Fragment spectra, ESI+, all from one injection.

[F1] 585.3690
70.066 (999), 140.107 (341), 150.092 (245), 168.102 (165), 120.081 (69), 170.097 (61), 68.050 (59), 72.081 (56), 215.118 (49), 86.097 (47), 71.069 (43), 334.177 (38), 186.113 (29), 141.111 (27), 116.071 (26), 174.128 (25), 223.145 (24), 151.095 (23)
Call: Fragments with one fitting formula: 170.097 C12H12N+, 120.081 C8H10N+, 72.081 C4H10N+, 70.066 C4H8N+, 68.050 C4H6N+. Possible markers: 70.066 (proline immonium). Tentative formulas, best first: C30H54N2O7P+, score 0.11; C37H49N2O4+, score 0.09. Eluted at 521 s.

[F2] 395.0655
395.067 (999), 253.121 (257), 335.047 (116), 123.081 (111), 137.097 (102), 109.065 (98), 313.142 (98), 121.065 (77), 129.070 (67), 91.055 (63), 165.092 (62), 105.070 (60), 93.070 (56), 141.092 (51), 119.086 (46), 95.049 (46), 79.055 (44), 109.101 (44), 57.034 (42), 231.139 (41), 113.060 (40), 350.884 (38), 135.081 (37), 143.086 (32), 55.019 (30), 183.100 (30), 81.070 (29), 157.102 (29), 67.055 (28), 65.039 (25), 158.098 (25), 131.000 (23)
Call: Fragments with one fitting formula: 157.102 C12H13+, 143.086 C11H11+, 141.092 C8H13O2+, 137.097 C9H13O+, 135.081 C9H11O+, 129.070 C10H9+, 123.081 C8H11O+, 121.065 C8H9O+, 119.086 C9H11+, 109.101 C8H13+, 109.065 C7H9O+, 105.070 C8H9+, 93.070 C7H9+, 91.055 C7H7+, 81.070 C6H9+, 79.055 C6H7+, 67.055 C5H7+, 65.039 C5H5+, 57.034 C3H5O+, 55.019 C3H3O+. Possible markers: 91.055 (benzyl or tropylium). Eluted at 487 s.

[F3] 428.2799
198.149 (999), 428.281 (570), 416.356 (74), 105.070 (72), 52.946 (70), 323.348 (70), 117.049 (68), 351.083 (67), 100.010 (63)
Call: Fragments with one fitting formula: 105.070 C8H9+. Tentative formulas, best first: C26H38NO4+, score 0.27. Eluted at 298 s.

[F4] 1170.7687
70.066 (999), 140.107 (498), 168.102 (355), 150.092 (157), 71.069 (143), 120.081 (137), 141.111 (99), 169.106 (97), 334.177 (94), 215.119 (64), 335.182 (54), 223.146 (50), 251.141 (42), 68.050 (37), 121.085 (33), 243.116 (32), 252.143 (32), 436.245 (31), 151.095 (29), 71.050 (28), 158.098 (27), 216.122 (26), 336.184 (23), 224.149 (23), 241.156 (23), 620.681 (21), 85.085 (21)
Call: Fragments with one fitting formula: 120.081 C8H10N+, 70.066 C4H8N+. Possible markers: 70.066 (proline immonium). Eluted at 522 s.

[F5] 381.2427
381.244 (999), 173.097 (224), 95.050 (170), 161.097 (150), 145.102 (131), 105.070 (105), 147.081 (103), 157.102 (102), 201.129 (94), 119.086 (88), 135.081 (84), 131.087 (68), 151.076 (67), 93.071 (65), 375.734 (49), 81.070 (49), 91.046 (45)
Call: Ion formula probably C25H33O3+. (p = 0.85). Eluted at 316 s.
Structure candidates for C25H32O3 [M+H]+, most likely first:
  CC12CCC3C4=C(CC(=O)CC4)CC(C4CC4)C3C1C1CC1C21CCC(=O)O1: 14%
  C=CCC1(C(O)C=C)CC2C3C=CC4=CC(=O)CCC4(C)C3CCC2(C)C1=O: 5%
  CC=CC=CC=CC1(C)CCCC(O)=C1C=CC(C)=CC=CC(C)=CC(=O)O: 4%
  none of these: 77%
Peak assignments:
  81.070 = C6H9+
  93.071 = C7H9+
  95.050 = C6H7O+
  105.070 = C8H9+
  119.086 = C9H11+
  131.087 = C10H11+
  135.081 = C9H11O+
  145.102 = C11H13+
  147.081 = C10H11O+
  151.076 = C9H11O2+
  157.102 = C12H13+
  161.097 = C11H13O+
  173.097 = C12H13O+
  201.129 = C14H17O+
  381.244 = C25H33O3+ (precursor)

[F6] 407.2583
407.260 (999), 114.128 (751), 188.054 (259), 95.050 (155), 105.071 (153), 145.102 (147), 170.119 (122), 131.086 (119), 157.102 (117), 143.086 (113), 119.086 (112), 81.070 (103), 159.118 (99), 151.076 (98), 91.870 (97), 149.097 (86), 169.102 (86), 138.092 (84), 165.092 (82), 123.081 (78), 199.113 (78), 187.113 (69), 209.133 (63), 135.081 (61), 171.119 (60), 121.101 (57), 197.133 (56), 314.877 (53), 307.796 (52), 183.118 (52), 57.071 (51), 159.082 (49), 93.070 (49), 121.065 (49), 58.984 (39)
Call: Fragments with one fitting formula: 170.119 C9H16NO2+, 169.102 C13H13+, 165.092 C10H13O2+, 159.118 C12H15+, 157.102 C12H13+, 149.097 C10H13O+, 145.102 C11H13+, 143.086 C11H11+, 138.092 C8H12NO+, 131.086 C10H11+, 123.081 C8H11O+, 121.101 C9H13+, 119.086 C9H11+, 114.128 C7H16N+, 105.071 C8H9+, 95.050 C6H7O+, 93.070 C7H9+, 81.070 C6H9+, 57.071 C4H9+. Tentative formulas, best first: C19H39N2O5S+, score 0.08. Eluted at 405 s.

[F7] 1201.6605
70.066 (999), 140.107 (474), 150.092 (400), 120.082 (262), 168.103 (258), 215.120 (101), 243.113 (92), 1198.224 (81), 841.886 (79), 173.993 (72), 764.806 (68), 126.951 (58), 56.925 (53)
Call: Fragments with one fitting formula: 168.103 C9H14NO2+, 150.092 C9H12NO+, 140.107 C8H14NO+, 120.082 C8H10N+, 70.066 C4H8N+. Possible markers: 120.082 (phenylalanine immonium), 70.066 (proline immonium). Eluted at 448 s.

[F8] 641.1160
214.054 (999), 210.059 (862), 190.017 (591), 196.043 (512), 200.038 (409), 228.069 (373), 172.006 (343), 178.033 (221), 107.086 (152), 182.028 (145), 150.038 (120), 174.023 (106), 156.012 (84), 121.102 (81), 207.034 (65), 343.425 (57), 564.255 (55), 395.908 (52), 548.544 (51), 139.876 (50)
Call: Fragments with one fitting formula: 121.102 C9H13+, 107.086 C8H11+. Eluted at 414 s.

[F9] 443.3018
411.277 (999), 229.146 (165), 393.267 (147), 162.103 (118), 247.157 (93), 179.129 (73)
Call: Ion formula probably C25H39N4O3+. (p = 0.73). Eluted at 415 s.
Structure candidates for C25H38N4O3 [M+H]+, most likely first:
  CNC(C)C(=O)NC(C(=O)N1CCCC1C(=O)NC1CCCc2ccccc21)C(C)(C)C: 12%
  COC(C)(C)C(=O)N1CCC(c2nc(C)c3c(n2)N(CC2CCCCC2)C(=O)CC3)CC1: 3%
  none of these: 85%
Peak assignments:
  162.103 = C9H12N3+
  179.129 = C9H15N4+
  393.267 = C24H33N4O+
  411.277 = C24H35N4O2+

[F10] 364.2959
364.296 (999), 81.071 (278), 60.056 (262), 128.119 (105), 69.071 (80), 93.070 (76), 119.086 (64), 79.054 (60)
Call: Ion C21H38N3O2+, likely [M+H]+ of C21H37N3O2; structure open. (p = 0.70). Eluted at 220 s.
Peak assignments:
  69.071 = C5H9+
  79.054 = C6H7+
  81.071 = C6H9+
  93.070 = C7H9+
  119.086 = C9H11+
  128.119 = C6H14N3+
  364.296 = C21H38N3O2+ (precursor)

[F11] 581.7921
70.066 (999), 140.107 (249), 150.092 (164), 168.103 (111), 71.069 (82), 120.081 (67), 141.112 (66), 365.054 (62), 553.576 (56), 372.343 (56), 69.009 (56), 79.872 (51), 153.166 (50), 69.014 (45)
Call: Fragments with one fitting formula: 150.092 C9H12NO+, 140.107 C8H14NO+, 120.081 C8H10N+, 70.066 C4H8N+, 69.009 C2HN2O+. Possible markers: 70.066 (proline immonium). Eluted at 445 s.

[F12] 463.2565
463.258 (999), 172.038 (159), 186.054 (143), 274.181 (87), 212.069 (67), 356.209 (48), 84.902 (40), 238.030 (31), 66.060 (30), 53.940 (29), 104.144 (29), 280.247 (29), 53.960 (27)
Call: Ion formula probably C26H36N2NaO4+. (p = 0.78). Eluted at 531 s.
Peak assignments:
  172.038 = C8H7NNaO2+
  186.054 = C9H9NNaO2+
  212.069 = C11H11NNaO2+
  274.181 = C17H24NO2+
  463.258 = C26H36N2NaO4+ (precursor)

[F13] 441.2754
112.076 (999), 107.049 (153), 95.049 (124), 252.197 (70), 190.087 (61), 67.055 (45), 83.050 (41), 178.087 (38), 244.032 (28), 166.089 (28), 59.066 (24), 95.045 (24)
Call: Ion formula probably C26H37N2O4+. (p = 0.77). Eluted at 533 s.
Peak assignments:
  67.055 = C5H7+
  83.050 = C5H7O+
  95.049 = C6H7O+
  107.049 = C7H7O+
  112.076 = C6H10NO+
  190.087 = C11H12NO2+
  252.197 = C15H26NO2+

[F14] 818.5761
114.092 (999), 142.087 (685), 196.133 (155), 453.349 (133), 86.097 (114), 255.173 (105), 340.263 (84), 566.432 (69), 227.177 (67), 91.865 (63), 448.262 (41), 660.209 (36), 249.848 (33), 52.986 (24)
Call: Fragments with one fitting formula: 142.087 C7H12NO2+, 86.097 C5H12N+. Eluted at 491 s.

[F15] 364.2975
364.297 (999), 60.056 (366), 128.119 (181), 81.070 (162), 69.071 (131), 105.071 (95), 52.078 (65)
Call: Ion C21H38N3O2+, likely [M+H]+ of C21H37N3O2; structure open. (p = 0.70). Eluted at 292 s.
Peak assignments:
  69.071 = C5H9+
  81.070 = C6H9+
  105.071 = C8H9+
  128.119 = C6H14N3+
  364.297 = C21H38N3O2+ (precursor)

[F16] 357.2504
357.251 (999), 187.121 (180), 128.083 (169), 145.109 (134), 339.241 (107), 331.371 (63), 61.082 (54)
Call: Ion formula probably C17H33N4O4+. (p = 0.89). Eluted at 49 s.
Peak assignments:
  145.109 = C5H13N4O+
  339.241 = C17H31N4O3+
  357.251 = C17H33N4O4+ (precursor)

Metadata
Organism or sample type: Cyanobacteria
Mass spectrometer: Q Exactive
Study design: Extracts and fractions of a cyanobacterium (strain 2286) were analysed by LC-MS/MS on a Q Exactive to benchmark data-dependent acquisition settings. Runs include crude extract, SPE fractions, and solvent blanks.
Method: Q Exactive positive, data-dependent top 4
Dataset: Cyanobacteria 2286 metabolomics on Q Exactive
MassIVE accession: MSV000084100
